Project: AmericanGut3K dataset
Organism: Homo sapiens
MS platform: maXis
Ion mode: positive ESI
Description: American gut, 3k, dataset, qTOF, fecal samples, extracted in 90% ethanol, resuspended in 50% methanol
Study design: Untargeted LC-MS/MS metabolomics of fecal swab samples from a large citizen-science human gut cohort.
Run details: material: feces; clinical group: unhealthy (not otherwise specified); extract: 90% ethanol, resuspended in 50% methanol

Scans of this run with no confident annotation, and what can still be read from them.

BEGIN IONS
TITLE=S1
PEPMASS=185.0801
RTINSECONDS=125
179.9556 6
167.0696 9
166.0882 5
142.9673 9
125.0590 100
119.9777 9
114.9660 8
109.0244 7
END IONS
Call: Tentative composition C9H13O4+.
Fragment ions: 125.0590 C7H9O2+ loss of C2H4O2; 167.0696 C9H11O3+ loss of H2O

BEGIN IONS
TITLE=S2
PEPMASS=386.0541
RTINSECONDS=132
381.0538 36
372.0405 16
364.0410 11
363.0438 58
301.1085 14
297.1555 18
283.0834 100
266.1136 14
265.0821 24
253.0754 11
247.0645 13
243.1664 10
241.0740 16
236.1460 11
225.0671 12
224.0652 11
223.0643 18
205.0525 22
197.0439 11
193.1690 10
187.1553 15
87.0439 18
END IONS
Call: Low-mass fragments fit 87.0439 C4H7O2+.

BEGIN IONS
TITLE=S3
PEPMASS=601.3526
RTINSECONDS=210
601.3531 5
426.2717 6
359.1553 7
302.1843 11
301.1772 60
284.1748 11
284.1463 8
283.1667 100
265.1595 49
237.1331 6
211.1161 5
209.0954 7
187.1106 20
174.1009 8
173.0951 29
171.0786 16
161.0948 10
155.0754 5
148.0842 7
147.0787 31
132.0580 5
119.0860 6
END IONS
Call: Tentative composition C38H49O6+. Another ion of the same compound would help confirm this.
Fragment ions: 147.0787 C10H11O+; 161.0948 C11H13O+; 171.0786 C12H11O+; 173.0951 C12H13O+; 187.1106 C13H15O+; 209.0954 C15H13O+; 211.1161 C8H19O6+; 237.1331 C10H21O6+; 283.1667 C19H23O2+; 284.1748 C19H24O2+•; 301.1772 C19H25O3+; 601.3531 C38H49O6+ (precursor)

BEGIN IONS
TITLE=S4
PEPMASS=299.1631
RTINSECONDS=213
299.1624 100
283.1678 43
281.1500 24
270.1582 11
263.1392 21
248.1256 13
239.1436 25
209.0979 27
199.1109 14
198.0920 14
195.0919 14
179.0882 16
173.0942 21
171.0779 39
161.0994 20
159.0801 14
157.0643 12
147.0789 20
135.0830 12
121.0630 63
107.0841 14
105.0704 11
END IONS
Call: Tentative composition C19H23O3+.

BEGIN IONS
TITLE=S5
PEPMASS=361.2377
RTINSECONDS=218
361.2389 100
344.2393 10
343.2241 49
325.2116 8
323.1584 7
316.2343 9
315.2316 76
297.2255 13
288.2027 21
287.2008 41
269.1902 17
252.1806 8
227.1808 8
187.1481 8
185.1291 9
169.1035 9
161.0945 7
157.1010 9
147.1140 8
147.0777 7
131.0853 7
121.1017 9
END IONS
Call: Neutral losses: CH2O2 to 315.2316. Low-mass fragments fit 157.1010 C12H13+, 131.0853 C10H11+.

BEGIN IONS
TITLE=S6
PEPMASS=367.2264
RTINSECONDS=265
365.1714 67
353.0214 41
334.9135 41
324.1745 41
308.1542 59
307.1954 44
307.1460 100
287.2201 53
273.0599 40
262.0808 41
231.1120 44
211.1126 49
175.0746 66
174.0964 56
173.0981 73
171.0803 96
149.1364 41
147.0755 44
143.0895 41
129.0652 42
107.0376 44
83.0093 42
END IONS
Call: Tentative composition C24H31O3+. Much of the strong signal is not assigned to this ion.

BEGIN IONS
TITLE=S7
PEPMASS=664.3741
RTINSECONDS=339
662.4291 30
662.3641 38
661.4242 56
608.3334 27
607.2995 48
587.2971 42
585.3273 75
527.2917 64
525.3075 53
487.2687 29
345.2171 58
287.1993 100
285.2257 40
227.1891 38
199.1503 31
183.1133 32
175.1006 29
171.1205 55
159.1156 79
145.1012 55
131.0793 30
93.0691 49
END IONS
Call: Low-mass fragments fit 159.1156 C12H15+, 93.0691 C7H9+.

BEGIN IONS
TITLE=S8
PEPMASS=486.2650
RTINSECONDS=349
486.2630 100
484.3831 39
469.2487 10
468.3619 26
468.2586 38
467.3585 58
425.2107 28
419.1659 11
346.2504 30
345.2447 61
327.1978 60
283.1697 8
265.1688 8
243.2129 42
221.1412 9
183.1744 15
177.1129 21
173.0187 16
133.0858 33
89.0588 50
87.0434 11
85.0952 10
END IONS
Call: Neutral losses: C2H8NO4P to 345.2447. Low-mass fragments fit 133.0858 C6H13O3+, 89.0588 C4H9O2+, 87.0434 C4H7O2+. Often a marker: 133.0858 (polyethylene glycol unit), 89.0588 (polyethylene glycol unit); isomers are possible.

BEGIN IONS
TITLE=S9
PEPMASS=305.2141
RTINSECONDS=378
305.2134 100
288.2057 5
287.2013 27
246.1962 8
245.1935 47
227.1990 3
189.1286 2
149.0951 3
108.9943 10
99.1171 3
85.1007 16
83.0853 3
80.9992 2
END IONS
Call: Neutral losses: H2O to 287.2013. Low-mass fragments fit 85.1007 C6H13+, 83.0853 C6H11+.

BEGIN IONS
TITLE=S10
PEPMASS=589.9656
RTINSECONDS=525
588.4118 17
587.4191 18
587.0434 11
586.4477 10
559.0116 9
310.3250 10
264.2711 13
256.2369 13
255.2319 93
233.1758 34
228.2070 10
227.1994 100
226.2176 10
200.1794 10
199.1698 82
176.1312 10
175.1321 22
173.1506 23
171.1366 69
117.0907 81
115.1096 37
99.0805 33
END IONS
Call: Low-mass fragments fit 117.0907 C6H13O2+, 99.0805 C6H11O+.

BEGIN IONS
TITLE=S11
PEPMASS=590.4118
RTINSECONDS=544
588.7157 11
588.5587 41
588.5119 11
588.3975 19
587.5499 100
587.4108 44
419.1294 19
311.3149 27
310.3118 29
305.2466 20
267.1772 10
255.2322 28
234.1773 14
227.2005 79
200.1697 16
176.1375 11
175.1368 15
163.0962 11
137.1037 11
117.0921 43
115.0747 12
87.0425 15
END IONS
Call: Low-mass fragments fit 115.0747 C6H11O2+.

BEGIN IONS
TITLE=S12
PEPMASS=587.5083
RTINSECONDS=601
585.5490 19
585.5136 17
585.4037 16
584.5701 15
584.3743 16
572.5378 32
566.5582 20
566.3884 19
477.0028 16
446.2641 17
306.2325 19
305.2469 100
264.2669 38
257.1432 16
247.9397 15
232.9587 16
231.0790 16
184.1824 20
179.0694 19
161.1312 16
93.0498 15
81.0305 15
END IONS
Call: Tentative composition C35H68N2NaO3+. Another ion of the same compound would help confirm this.
